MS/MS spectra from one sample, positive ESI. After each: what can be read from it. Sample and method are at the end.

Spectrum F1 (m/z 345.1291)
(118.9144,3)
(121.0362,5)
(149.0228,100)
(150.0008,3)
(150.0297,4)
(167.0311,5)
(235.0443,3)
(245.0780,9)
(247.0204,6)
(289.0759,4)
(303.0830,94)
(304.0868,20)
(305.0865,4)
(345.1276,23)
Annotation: Mass differences fit C3H6 to 303.0830. Ranked ion formulas (unconfirmed): C14H21N2O8+ 0.30. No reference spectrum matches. It comes off at 6.0 min.

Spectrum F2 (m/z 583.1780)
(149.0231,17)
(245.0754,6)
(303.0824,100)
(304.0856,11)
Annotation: Ion formula C28H32NaO12+; adduct and structure open. It comes off at 4.7 min.

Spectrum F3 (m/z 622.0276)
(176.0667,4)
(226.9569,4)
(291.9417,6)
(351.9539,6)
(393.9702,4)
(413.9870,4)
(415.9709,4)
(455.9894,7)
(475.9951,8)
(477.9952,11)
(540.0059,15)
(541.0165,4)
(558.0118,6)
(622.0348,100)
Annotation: Mass differences fit CH2O2 + H2O to 558.0118. No formula scored well. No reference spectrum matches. It comes off at 10.5 min.

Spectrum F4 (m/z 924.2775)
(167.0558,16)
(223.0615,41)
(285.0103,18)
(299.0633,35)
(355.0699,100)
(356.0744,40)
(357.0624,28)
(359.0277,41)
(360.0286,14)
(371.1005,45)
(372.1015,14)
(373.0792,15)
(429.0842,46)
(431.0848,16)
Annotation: Likely siloxane background ion. Estimated probability 0.95. It comes off at 9.9 min.

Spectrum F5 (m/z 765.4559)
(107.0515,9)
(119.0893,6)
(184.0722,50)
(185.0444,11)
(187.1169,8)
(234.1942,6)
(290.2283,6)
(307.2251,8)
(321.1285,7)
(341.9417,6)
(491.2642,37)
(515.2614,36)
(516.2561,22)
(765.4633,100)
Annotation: No formula scored well. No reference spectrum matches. It comes off at 8.1 min.

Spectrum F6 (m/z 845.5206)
(141.0136,3)
(162.0544,4)
(184.0713,11)
(201.1661,5)
(233.1442,3)
(309.2068,3) <C18H29O4+>
(359.2440,4) <C19H35O6+>
(517.2714,3)
(517.2955,5) <C33H41O5+>
(543.2954,39)
(544.2973,20)
(545.3058,3)
(570.3137,3)
(845.5200,100) <C49H74NaO10+ (precursor)>
Annotation: Tentative composition C49H74NaO10+. A better scan would help confirm this. Estimated probability 0.86. It comes off at 8.6 min.

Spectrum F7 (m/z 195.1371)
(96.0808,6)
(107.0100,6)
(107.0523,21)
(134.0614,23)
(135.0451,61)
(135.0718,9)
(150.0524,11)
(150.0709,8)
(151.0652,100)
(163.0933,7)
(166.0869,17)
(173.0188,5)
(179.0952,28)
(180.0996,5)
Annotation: No formula scored well. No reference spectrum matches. It comes off at 5.1 min.

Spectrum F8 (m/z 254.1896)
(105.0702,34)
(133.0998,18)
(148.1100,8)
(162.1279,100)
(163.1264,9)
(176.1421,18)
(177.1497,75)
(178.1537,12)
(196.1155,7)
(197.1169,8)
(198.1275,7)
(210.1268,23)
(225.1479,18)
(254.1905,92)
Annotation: Mass differences fit C6H6 to 176.1421. Small ions: 162.1279 C11H16N+, 105.0702 C8H9+. No formula scored well. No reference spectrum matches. It comes off at 7.2 min.

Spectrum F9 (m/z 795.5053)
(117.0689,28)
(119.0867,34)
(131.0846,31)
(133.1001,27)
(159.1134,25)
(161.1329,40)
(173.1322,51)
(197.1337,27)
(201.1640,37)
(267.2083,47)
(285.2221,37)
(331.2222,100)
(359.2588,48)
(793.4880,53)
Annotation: Small ions: 173.1322 C13H17+, 161.1329 C12H17+, 159.1134 C7H15N2O2+. No formula scored well. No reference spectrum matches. It comes off at 8.4 min.

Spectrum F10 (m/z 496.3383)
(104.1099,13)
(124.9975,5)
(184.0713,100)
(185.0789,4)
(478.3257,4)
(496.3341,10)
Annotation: Tentative composition C24H51NO7P+. A better scan would help confirm this. It comes off at 6.0 min.

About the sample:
Species named by the depositors: Coral
Instrument: Q Exactive
Project: Coral Organelles
Keywords: Coral, non-targted metabolomics
